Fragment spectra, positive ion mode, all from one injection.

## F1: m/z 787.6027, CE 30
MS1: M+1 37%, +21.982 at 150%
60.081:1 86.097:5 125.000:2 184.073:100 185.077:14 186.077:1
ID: Ion formula C44H85NO8P+; adduct and structure open. Likely class: Glycerophospholipids. What was isolated is the M+1 isotope of that ion. Eluted at 443 s.

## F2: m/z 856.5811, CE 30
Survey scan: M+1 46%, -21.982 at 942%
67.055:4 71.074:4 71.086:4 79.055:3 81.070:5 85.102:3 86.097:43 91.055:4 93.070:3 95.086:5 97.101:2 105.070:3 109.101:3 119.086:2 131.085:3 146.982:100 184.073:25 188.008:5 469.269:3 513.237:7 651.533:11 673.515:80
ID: Likely formula C48H84NO8P ([M+Na]+, ion C48H84NNaO8P+). Likely class: Glycerophospholipids. Eluted at 442 s.
Annotated peaks: 81.070 C6H9+; 86.097 C5H12N+; 91.055 C7H7+; 95.086 C7H11+; 146.982 C2H5NaO4P+; 188.008 C4H8NNaO4P+; 513.237 C27H39NaO6P+; 673.515 C36H75NaO7P+

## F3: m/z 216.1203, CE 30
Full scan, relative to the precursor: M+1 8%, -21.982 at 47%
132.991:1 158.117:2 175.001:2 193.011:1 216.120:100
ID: Ion formula C8H19NNaO4+; adduct and structure open. Another ion of the same compound would help confirm this. Eluted at 523 s.

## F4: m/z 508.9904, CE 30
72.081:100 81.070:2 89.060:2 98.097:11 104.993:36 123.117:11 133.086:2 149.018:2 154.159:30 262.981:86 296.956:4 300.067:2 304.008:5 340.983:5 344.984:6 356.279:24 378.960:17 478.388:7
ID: Likely inorganic or metal-containing ion. A better scan would help confirm this. The spectrum may be mixed. Eluted at 460 s.

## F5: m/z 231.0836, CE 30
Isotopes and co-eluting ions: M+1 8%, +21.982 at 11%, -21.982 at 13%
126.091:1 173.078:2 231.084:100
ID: Ion formula C8H16NaO6+; adduct and structure open. A better scan would help confirm this. Eluted at 502 s.
Annotated peaks: 173.078 C6H14NaO4+ loss of C2H2O2; 231.084 C8H16NaO6+ precursor

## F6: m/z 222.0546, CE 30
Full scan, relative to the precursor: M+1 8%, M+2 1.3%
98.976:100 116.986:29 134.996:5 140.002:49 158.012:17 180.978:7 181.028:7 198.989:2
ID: Likely calcium adduct ion: CaC8H12N3O2+. Eluted at 541 s.

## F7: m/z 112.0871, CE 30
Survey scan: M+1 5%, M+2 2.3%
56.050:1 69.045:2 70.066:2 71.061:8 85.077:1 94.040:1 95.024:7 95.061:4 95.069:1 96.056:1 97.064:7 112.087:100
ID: Best ion formula, uncertain: C5H10N3+. This spectrum alone may not be enough to confirm it. Eluted at 463 s.
Annotated peaks: 56.050 C3H6N+ loss of C2H4N2; 69.045 C3H5N2+ loss of C2H5N; 70.066 C4H8N+ loss of CH2N2; 71.061 C3H7N2+ loss of C2H3N; 85.077 C4H9N2+ loss of HCN; 95.061 C5H7N2+ loss of NH3; 96.056 C4H6N3+ loss of CH4; 112.087 C5H10N3+ precursor

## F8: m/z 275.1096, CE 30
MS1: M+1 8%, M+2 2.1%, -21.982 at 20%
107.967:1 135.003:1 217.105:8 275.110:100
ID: Best ion formula, uncertain: C10H20NaO7+. Eluted at 471 s.
Annotated peaks: 217.105 C8H18NaO5+ loss of C2H2O2; 275.110 C10H20NaO7+ precursor

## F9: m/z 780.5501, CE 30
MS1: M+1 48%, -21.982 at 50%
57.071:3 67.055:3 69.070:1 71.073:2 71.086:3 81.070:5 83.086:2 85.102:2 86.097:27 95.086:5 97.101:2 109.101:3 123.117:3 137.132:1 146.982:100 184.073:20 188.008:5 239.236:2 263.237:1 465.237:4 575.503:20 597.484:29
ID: Likely formula C42H80NO8P ([M+Na]+, ion C42H80NNaO8P+). Likely class: Glycerophospholipids. Eluted at 529 s.
Annotated peaks: 81.070 C6H9+; 86.097 C5H12N+; 95.086 C7H11+; 146.982 C2H5NaO4P+; 188.008 C4H8NNaO4P+; 465.237 C23H39NaO6P+

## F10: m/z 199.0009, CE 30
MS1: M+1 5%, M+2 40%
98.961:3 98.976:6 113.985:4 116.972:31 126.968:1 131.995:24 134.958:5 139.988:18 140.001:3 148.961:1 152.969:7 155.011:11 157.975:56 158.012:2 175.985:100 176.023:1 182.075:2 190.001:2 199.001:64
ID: Likely inorganic or metal-containing ion. Eluted at 516 s.

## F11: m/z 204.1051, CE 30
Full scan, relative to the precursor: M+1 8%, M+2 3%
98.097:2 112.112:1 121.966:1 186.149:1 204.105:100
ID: Best ion formula, uncertain: C9H18NO2S+. Eluted at 498 s.
Structure candidates for C9H19NO3S [M+H-H2O]+, most likely first: C[N+]1(CCCS(=O)(=O)[O-])CCCCC1: 11%; none of these: 89%
Annotated peaks: 98.097 C6H12N+; 112.112 C7H14N+ loss of C2H4O2S; 204.105 C9H18NO2S+ precursor

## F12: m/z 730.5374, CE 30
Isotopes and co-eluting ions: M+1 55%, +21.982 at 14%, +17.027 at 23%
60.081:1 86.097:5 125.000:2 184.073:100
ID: Likely formula C40H76NO8P ([M+H]+, ion C40H77NO8P+). Likely class: Glycerophospholipids. Eluted at 447 s.
Annotated peaks: 86.097 C5H12N+; 184.073 C5H15NO4P+

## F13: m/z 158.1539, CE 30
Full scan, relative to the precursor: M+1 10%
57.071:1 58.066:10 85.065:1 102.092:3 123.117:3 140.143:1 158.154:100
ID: Likely 2,2,6,6-Tetramethyl-4-piperidinol, CC1(C)CC(O)CC(C)(C)N1 (C9H19NO, [M+H]+). Eluted at 465 s.
Structure candidates for C9H19NO [M+H]+, most likely first: 2,2,6,6-Tetramethyl-4-piperidinol, CC1(C)CC(O)CC(C)(C)N1: 77%; none of these: 23%
Annotated peaks: 57.071 C4H9+; 58.066 C3H8N+; 85.065 C5H9O+ loss of C4H11N; 102.092 C5H12NO+ loss of C4H8; 123.117 C9H15+ loss of H2O + NH3; 140.143 C9H18N+ loss of H2O; 158.154 C9H20NO+ precursor

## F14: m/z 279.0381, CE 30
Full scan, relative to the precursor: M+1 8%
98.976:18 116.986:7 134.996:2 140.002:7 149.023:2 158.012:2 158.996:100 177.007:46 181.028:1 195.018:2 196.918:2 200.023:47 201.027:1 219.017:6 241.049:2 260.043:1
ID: Likely metal adduct ion. Eluted at 559 s.

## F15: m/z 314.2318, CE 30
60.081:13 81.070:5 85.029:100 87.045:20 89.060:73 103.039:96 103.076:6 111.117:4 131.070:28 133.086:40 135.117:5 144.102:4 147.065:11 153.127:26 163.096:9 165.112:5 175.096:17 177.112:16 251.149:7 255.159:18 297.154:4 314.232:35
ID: Ion formula C17H32NO4+; adduct and structure open. Likely class: Fatty Acyls. A better scan would help confirm this. The spectrum may be mixed. Eluted at 483 s.
Annotated peaks: 60.081 C3H10N+; 81.070 C6H9+; 85.029 C4H5O2+; 87.045 C4H7O2+; 103.039 C4H7O3+; 103.076 C5H11O2+; 111.117 C8H15+; 131.070 C6H11O3+; 135.117 C10H15+; 144.102 C7H14NO2+; 147.065 C6H11O4+; 153.127 C10H17O+; 163.096 C7H15O4+; 165.112 C7H17O4+; 175.096 C8H15O4+; 255.159 C14H23O4+ loss of C3H9N; 314.232 C17H32NO4+ precursor

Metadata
Species: Mus musculus
Instrument: Thermo Q Exactive HF-X Orbitrap
Genotype: wild type
Treatment: fed (control)
Method: HILIC positive mode
Material: Liver
Extract: acetonitrile/methanol/water 4/4/2
Sample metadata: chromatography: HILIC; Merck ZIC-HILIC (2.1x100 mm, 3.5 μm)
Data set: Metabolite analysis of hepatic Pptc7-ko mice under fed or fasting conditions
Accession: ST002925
